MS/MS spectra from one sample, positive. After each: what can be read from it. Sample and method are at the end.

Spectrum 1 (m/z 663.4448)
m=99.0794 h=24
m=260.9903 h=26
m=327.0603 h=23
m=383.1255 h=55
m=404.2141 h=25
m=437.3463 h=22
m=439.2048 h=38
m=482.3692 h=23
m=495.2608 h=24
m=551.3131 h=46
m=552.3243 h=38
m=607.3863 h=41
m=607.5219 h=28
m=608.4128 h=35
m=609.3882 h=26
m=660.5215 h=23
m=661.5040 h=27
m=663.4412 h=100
Mass differences fit C4H8 to 607.3863. No confident formula. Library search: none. Retention 11.6 min.

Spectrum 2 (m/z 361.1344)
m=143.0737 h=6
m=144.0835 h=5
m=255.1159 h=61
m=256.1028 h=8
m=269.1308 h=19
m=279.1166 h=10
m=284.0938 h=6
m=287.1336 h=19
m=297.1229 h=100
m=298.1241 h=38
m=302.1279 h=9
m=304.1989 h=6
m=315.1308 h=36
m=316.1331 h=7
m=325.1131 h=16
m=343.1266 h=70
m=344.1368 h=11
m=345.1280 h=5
Mass differences fit 2 H2O to 325.1131, CH2O2 to 315.1308, C2H2O3 to 287.1336. No confident formula. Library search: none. Retention 12.0 min.

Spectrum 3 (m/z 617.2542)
m=255.1135 h=12
m=297.1226 h=12 C17H17N2O3+
m=299.1354 h=100 C17H19N2O3+
m=300.1386 h=55 C9H22N3O8+
m=301.1182 h=72 C16H17N2O4+
m=315.1452 h=14
m=317.1509 h=14 C22H21O2+
m=415.2464 h=33
m=462.1923 h=15 C30H26N2O3+•
m=464.1938 h=11 C29H26N3O3+
m=480.2201 h=15
m=582.2359 h=38
m=583.2532 h=13
m=597.2239 h=16
m=599.2426 h=28 C33H35N4O7+
m=600.2520 h=12 C33H36N4O7+•
m=615.4726 h=13
m=617.2625 h=14 C33H37N4O8+ (precursor)
Ion formula probably C33H37N4O8+. Class: Tetrapyrroles and derivatives. (p = 0.58). Retention 12.0 min.

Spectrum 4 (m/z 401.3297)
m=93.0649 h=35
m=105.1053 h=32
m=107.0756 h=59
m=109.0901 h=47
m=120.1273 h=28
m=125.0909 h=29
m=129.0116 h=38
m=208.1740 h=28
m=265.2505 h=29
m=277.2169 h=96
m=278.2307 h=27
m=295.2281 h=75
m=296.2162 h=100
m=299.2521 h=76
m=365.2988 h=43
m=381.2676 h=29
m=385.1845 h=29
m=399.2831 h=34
No confident formula. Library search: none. Retention 12.0 min.

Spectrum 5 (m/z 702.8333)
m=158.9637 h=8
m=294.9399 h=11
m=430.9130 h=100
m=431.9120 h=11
Reads as salt cluster ion (C7H9N2O21Na9K+). (p = 0.64). Retention 13.6 min.

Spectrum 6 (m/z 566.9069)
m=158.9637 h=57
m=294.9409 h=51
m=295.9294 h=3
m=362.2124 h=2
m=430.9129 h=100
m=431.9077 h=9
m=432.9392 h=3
Likely inorganic or metal-containing ion. (p = 0.80). Retention 13.6 min.

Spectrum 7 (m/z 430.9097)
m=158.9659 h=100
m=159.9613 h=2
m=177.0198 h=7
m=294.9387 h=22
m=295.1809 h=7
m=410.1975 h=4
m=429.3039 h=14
Likely inorganic or metal-containing ion. (p = 0.80). Retention 14.8 min.

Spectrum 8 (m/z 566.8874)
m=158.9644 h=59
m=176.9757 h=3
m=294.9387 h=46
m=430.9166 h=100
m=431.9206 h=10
Likely inorganic or metal-containing ion. (p = 0.80). Retention 15.0 min.

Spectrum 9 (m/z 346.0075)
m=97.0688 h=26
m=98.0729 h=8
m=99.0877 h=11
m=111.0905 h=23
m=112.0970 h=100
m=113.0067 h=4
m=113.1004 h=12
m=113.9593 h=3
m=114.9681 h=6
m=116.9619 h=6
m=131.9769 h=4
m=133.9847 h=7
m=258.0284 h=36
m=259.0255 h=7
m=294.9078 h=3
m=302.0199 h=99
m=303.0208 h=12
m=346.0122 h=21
Mass differences fit CO2 to 302.0199. By mass alone: 111.0905 C6H11N2+. No confident formula. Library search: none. Retention 15.3 min.

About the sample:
Organism: Homo sapiens
MS platform: micrOTOF-Q II
Study: Study on the metabolomics and lipidomics approach of cells infected by SARS-CoV-2 virus
Keywords: mass spectrometry, metabolomics, lipidomics, SARS-CoV-2
